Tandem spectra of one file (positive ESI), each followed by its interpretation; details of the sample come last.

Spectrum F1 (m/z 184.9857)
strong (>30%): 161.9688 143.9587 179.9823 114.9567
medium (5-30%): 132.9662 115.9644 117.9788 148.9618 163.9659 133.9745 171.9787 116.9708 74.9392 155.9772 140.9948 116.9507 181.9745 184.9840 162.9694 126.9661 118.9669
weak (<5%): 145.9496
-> Reads as inorganic or metal-containing ion. tR 14.7 min.

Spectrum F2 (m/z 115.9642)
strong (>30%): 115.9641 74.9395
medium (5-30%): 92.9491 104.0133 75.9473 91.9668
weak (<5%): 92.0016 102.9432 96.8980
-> Reads as inorganic or metal-containing ion. tR 14.7 min.

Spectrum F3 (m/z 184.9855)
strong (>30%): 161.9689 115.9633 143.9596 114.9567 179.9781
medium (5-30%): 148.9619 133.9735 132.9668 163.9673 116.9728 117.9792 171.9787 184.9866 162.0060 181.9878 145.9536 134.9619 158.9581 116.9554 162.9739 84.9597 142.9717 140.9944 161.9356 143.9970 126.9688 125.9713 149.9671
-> Reads as inorganic or metal-containing ion. tR 14.7 min.

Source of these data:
Species: Citrus sinensis
Instrument: maXis 4G
This injection: extract: ethanol (100%); material: leaf
Data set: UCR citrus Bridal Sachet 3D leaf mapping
Keywords: citrus, orange, HLB, greening, leaf
